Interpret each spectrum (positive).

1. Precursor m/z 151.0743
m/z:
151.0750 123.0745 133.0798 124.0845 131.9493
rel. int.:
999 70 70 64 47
Tentative composition C9H11O2+. A better scan would help confirm this. Observed at 10.5 min.

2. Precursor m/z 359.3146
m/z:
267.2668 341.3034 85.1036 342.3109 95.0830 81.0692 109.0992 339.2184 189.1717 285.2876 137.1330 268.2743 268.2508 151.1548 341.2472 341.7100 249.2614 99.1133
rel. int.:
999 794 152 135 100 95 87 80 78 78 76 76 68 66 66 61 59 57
A weak lead: MG 18:0, C21H42O4, [M+H]+. (p = 0.58). Observed at 10.3 min.
Annotated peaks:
- 81.0692 = C6H9+
- 267.2668 = C18H35O+ (loss of C3H8O3)
- 341.3034 = C21H41O3+ (loss of H2O)

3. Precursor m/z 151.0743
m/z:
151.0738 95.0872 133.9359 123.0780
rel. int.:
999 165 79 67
Tentative composition C9H11O2+. A better scan would help confirm this. Observed at 10.4 min.

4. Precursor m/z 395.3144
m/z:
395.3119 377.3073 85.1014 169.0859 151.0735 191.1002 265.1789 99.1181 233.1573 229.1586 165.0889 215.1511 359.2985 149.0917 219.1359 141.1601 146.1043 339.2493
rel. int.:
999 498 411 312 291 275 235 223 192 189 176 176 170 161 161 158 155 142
Tentative composition C24H43O4+. Observed at 10.5 min.

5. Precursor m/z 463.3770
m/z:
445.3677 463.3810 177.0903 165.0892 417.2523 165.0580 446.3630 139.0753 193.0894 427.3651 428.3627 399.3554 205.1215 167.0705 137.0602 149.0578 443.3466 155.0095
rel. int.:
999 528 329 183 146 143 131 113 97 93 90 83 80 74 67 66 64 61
Low-mass fragments fit 139.0753 C8H11O2+. Formula: undetermined. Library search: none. Observed at 10.5 min.

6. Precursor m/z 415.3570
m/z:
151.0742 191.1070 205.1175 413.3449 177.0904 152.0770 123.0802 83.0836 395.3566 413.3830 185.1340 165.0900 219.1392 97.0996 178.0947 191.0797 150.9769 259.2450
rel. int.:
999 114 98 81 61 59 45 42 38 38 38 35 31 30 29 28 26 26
Tentative composition C28H47O2+. A better scan would help confirm this. (p = 0.79). Observed at 10.5 min.
Annotated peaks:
- 123.0802 = C8H11O+
- 151.0742 = C9H11O2+
- 177.0904 = C11H13O2+
Ranked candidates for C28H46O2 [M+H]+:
- CC(C)=CCCC(C)CCCC(C)CCCC1(C)CCc2cc(O)c(C)c(C)c2O1, p=0.10
- CC(=CCCC1(C)CCc2cc(O)c(C)c(C)c2O1)CCCC(C)CCCC(C)C, p=0.09
- CC(=CCCC(C)CCCC1(C)CCc2cc(O)c(C)c(C)c2O1)CCCC(C)C, p=0.07
- CC(=CCCC(C)CCCC1(C)CCc2c(C)c(O)cc(C)c2O1)CCCC(C)C, p=0.06
- CC(C)=CCCC(C)CCCC(C)CCCC1(C)CCc2c(C)c(O)cc(C)c2O1, p=0.05
- not listed, p=0.63

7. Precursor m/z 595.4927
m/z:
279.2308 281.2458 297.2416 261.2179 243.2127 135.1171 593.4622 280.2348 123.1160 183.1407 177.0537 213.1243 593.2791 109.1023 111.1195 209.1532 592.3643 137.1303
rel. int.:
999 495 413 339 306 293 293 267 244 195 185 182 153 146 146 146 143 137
Ion formula C36H67O6+; adduct and structure open. Observed at 10.4 min.

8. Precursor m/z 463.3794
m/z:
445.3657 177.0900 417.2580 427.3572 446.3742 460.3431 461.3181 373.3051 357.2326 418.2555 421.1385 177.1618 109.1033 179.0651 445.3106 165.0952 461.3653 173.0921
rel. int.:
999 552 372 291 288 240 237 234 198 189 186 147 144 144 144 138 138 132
Tentative composition C29H51O4+. A better scan would help confirm this. Observed at 10.4 min.

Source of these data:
Source: Mus musculus
MS platform: maXis
Sample metadata: material: feces; treatment: poly I:C, no Streptococcus
Dataset: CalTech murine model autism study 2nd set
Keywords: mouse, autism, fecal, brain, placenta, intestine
